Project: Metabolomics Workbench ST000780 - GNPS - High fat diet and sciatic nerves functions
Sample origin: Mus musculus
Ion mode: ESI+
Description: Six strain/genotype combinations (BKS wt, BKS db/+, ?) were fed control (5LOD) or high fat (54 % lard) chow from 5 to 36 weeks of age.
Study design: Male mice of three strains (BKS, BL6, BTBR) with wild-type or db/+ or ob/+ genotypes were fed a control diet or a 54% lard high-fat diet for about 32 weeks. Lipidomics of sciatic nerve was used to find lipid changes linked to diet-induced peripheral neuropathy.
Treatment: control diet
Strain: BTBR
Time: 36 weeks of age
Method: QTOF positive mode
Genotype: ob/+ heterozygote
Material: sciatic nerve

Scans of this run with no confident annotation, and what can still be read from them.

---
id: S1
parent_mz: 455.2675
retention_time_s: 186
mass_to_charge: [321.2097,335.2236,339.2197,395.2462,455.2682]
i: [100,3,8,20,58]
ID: Ranked ion formulas (unconfirmed): C21H45O6P2+, score 0.16. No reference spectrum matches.

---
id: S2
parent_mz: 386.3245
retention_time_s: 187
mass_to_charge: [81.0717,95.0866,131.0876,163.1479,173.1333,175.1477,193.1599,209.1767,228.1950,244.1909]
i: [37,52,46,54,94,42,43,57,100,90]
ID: Ion formula probably C22H44NO4+. This scan alone may not settle the call. Estimated probability 0.76.
Annotated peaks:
  95.0866 C7H11+
  163.1479 C12H19+
  173.1333 C13H17+
  175.1477 C13H19+
  193.1599 C13H21O+ loss of C9H23NO3
  228.1950 C13H26NO2+ loss of C9H18O2
  244.1909 C13H26NO3+ loss of C9H18O

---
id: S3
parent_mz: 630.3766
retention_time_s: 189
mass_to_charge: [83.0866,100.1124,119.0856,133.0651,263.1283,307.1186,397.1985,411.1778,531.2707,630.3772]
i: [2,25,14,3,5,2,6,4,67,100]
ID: Small ions: 119.0856 C9H11+, 100.1124 C6H14N+. Ranked ion formulas (unconfirmed): C39H52NO6+, score 0.28; C32H57NO9P+, score 0.10. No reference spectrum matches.

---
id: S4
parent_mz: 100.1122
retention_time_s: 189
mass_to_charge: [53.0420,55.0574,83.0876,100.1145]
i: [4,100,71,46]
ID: Composition C6H14N+; not identified further.

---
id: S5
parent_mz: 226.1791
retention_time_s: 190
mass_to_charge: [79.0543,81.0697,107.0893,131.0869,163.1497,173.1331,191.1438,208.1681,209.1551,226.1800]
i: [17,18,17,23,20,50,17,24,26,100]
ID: Composition C13H24NO2+; not identified further.

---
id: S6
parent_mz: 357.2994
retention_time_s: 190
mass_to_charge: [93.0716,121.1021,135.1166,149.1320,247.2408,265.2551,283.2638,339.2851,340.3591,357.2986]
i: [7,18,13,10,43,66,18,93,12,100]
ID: Composition C21H41O4+; not identified further. This scan alone may not settle the call.

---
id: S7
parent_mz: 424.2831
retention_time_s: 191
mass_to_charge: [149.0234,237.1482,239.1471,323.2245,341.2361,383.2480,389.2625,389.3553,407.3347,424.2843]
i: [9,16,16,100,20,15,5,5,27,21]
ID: Ranked ion formulas (unconfirmed): C27H38NO3+, score 0.57. The first would be C27H37NO3 as [M+H]+. Assuming C27H38NO3+: main product ions: 237.1482 C14H21O3+, 149.0234 C8H5O3+. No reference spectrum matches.

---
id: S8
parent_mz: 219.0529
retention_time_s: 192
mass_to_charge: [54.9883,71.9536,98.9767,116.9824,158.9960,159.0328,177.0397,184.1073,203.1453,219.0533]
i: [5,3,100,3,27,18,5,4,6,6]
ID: Likely metal adduct ion. Estimated probability 0.60.

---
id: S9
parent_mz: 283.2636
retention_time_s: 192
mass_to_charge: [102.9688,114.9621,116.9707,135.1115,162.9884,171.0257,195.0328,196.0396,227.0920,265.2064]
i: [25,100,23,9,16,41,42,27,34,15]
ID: Ion formula probably C18H35O2+. This scan alone may not settle the call. Some main peaks are unassigned, so the spectrum may be mixed.

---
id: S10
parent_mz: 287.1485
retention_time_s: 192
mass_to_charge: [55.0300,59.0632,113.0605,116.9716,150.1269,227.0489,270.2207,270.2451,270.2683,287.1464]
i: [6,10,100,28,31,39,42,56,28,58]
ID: Small ions: 113.0605 C6H9O2+, 55.0300 C2H3N2+. No formula scored well. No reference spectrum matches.

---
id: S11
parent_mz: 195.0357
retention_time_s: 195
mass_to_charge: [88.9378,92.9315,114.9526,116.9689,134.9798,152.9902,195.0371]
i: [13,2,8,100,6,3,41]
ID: Likely inorganic or metal-containing ion. Estimated probability 0.80.

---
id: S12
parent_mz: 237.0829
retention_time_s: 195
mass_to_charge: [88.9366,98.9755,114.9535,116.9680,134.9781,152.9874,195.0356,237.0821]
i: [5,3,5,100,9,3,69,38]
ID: Reads as calcium adduct ion (CaC8H21O3S+). Estimated probability 0.93.

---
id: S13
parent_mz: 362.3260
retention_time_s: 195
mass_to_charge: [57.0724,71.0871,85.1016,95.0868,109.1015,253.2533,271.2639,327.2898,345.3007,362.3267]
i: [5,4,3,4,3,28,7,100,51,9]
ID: Probably MG 17:0, C20H40O4, as [M+NH4]+. Estimated probability 0.83.
Annotated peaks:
  253.2533 C17H33O+ loss of C3H11NO3
  271.2639 C17H35O2+ loss of C3H9NO2
  327.2898 C20H39O3+ loss of H2O + NH3
  345.3007 C20H41O4+ loss of NH3
  362.3267 precursor

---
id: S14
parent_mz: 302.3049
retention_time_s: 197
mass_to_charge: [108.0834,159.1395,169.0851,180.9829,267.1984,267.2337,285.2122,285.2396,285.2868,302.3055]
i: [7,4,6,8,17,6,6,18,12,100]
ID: Ion formula probably C18H40NO2+. This scan alone may not settle the call.

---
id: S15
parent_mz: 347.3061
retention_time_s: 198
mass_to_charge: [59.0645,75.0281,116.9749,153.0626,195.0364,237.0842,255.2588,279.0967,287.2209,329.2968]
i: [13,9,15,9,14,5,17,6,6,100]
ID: Losses from the precursor: H2O to 329.2968. Ranked ion formulas (unconfirmed): C22H39N2O+, score 0.52. The first would be C22H38N2O as [M+H]+. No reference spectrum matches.

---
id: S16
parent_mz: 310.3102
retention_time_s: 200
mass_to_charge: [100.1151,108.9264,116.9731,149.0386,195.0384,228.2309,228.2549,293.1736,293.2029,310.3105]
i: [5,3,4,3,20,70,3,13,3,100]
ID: Tentatively N-cyclohexyltetradecanamide, CCCCCCCCCCCCCC(=O)NC1CCCCC1 or a related isomer (C20H39NO, [M+H]+). Estimated probability 0.63.
Candidates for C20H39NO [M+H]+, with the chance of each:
  N-cyclohexyltetradecanamide, CCCCCCCCCCCCCC(=O)NC1CCCCC1: 0.63
  other: 0.37
Annotated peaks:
  228.2309 C14H30NO+ loss of C6H10
  310.3105 precursor

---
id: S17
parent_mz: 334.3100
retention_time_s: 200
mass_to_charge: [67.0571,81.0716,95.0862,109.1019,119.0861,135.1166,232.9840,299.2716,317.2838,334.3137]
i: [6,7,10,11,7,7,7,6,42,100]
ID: Losses from the precursor: NH3 to 317.2838. Ranked ion formulas (unconfirmed): C22H40NO+, score 0.89. The first would be C22H39NO as [M+H]+. Assuming C22H40NO+: peaks explained: 317.2838 C22H37O+, 299.2716 C22H35+, 135.1166 C10H15+, 119.0861 C9H11+, 109.1019 C8H13+, 95.0862 C7H11+. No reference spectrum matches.

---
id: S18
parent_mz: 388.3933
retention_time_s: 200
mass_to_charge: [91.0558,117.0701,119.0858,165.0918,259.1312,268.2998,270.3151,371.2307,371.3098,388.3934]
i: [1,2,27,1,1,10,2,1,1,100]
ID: Likely formula C27H50N ([M]+, ion C27H50N+). Class: Benzene and substituted derivatives. Estimated probability 0.82.
Candidates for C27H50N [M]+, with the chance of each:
  (4-ethylphenyl)methyl-hexadecyl-dimethylazanium, CCCCCCCCCCCCCCCC[N+](C)(C)Cc1ccc(CC)cc1: 0.46
  other: 0.54
Annotated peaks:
  117.0701 C9H9+
  119.0858 C9H11+
  268.2998 C18H38N+ loss of C9H12
  270.3151 C18H40N+ loss of C9H10
  388.3934 precursor

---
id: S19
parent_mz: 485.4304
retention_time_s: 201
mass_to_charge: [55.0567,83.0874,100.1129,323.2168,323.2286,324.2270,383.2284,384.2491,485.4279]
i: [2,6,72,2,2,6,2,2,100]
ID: Small ions: 100.1129 C6H14N+. Ranked ion formulas (unconfirmed): C28H57N2O4+, score 0.24. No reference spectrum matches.

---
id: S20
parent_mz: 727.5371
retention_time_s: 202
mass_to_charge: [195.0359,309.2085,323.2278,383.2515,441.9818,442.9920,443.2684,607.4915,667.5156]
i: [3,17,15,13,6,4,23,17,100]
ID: Ranked ion formulas (unconfirmed): C39H75N4O6S+, score 0.10. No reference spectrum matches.

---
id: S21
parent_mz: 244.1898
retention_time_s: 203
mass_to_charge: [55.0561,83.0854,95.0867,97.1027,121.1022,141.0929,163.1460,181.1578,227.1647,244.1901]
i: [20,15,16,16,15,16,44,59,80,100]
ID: Composition C13H26NO3+; not identified further. This scan alone may not settle the call. Estimated probability 0.95.
Annotated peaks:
  83.0854 C6H11+ loss of C7H15NO3
  95.0867 C7H11+ loss of C6H15NO3
  121.1022 C9H13+ loss of C4H13NO3
  181.1578 C12H21O+ loss of CH5NO2
  227.1647 C13H23O3+ loss of NH3
  244.1901 precursor

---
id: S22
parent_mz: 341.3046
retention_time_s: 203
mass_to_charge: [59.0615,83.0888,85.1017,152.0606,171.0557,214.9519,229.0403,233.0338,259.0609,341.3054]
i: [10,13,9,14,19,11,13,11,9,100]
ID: Small ions: 85.1017 C6H13+, 59.0615 C2H7N2+. No formula scored well. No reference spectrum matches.

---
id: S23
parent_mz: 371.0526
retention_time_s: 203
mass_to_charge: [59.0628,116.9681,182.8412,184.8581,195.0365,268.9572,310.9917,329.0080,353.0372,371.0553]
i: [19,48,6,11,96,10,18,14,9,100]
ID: Likely metal adduct ion. Estimated probability 0.78.

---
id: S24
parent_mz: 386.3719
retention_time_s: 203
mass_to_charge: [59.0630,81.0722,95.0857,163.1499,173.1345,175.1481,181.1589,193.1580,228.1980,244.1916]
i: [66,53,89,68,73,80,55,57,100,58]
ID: Small ions: 95.0857 C7H11+. No formula scored well. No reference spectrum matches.

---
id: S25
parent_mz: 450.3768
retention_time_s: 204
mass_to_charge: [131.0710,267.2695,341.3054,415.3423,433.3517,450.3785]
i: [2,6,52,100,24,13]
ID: Tentatively 3-(2,3-Dihydroxypropoxy)-2-hydroxypropyl stearate, CCCCCCCCCCCCCCCCCC(=O)OCC(O)COCC(O)CO or a related isomer (C24H48O6, [M+NH4]+). Estimated probability 0.65.
Candidates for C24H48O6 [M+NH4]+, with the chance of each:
  3-(2,3-Dihydroxypropoxy)-2-hydroxypropyl stearate, CCCCCCCCCCCCCCCCCC(=O)OCC(O)COCC(O)CO: 0.65
  CC(C)CCCCCCCCCCCCCCC(=O)OCC(O)COCC(O)CO: 0.09
  CCCCCCCCCCCCCCCCCC(=O)OC(CO)COCC(O)CO: 0.04
  [2-(2,3-dihydroxypropoxy)-3-hydroxypropyl] octadecanoate, CCCCCCCCCCCCCCCCCC(=O)OCC(CO)OCC(O)CO: 0.04
  other: 0.18
Annotated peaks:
  341.3054 C21H41O3+ loss of C3H11NO3
  415.3423 C24H47O5+ loss of H2O + NH3
  433.3517 C24H49O6+ loss of NH3
  450.3785 precursor

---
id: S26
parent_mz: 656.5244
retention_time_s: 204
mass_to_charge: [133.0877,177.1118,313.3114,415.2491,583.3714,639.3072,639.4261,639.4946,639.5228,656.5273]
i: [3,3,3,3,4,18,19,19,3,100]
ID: Ion formula probably C34H74NO10+. This spectrum alone may not be enough to confirm it.

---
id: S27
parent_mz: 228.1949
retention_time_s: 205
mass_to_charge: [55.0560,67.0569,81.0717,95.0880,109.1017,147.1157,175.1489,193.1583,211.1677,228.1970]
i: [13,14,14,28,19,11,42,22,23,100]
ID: Composition C13H26NO2+; not identified further. This scan alone may not settle the call.

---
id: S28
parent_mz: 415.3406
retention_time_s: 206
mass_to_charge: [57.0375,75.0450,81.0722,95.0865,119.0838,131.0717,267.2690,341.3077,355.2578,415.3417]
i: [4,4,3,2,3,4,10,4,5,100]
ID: Ion formula probably C24H47O5+. This scan alone may not settle the call.

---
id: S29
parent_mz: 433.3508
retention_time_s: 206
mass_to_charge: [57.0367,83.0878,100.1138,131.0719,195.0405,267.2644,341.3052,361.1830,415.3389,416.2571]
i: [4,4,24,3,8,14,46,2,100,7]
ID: Composition C24H49O6+; not identified further. This scan alone may not settle the call.

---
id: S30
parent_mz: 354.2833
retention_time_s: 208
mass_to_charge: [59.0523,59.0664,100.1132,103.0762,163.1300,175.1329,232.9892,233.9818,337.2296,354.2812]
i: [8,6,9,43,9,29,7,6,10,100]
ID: Small ions: 103.0762 C5H11O2+, 100.1132 C6H14N+. No formula scored well. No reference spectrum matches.

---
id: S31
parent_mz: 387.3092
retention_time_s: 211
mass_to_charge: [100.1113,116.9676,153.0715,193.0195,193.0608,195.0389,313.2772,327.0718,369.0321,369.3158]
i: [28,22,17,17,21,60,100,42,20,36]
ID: Small ions: 100.1113 C6H14N+. No formula scored well. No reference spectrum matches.

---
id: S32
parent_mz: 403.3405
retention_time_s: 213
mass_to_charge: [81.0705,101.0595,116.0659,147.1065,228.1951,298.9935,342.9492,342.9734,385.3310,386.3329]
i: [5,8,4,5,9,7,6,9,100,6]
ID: Ion formula probably C23H47O5+. Estimated probability 0.72.
Candidates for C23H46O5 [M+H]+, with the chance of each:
  [2-hydroxy-3-(2-hydroxyethoxy)propyl] octadecanoate, CCCCCCCCCCCCCCCCCC(=O)OCC(O)COCCO: 0.28
  1,3-bis(1-hydroxydecoxy)propan-2-one, CCCCCCCCCC(O)OCC(=O)COC(O)CCCCCCCCC: 0.08
  [3-hydroxy-2,2-bis(hydroxymethyl)propyl] octadecanoate, CCCCCCCCCCCCCCCCCC(=O)OCC(CO)(CO)CO: 0.05
  1,3-dihydroxy-2,2-bis(hydroxymethyl)henicosan-4-one, CCCCCCCCCCCCCCCCCC(=O)C(O)C(CO)(CO)CO: 0.03
  other: 0.56
Annotated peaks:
  81.0705 C6H9+
  101.0595 C5H9O2+
  385.3310 C23H45O4+ loss of H2O

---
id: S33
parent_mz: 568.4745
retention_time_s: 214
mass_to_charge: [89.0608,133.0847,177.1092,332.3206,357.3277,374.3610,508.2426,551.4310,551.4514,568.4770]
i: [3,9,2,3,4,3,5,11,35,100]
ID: Tentatively CCCCCCCCCCCCCCCCOCCOCCOCCOCCOCCOCCOCCO or a related isomer (C30H62O8, [M+NH4]+). This scan alone may not settle the call. Estimated probability 0.61.
Candidates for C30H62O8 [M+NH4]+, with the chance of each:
  CCCCCCCCCCCCCCCCOCCOCCOCCOCCOCCOCCOCCO: 0.61
  other: 0.39
Annotated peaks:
  374.3610 C22H48NO3+ loss of C8H18O5
  551.4514 C30H63O8+ loss of NH3
  568.4770 precursor

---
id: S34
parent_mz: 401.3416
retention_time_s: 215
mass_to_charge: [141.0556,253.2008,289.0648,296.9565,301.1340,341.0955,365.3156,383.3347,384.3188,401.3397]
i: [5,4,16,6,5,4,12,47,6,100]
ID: Likely formula C27H44O2 ([M+H]+, ion C27H45O2+).
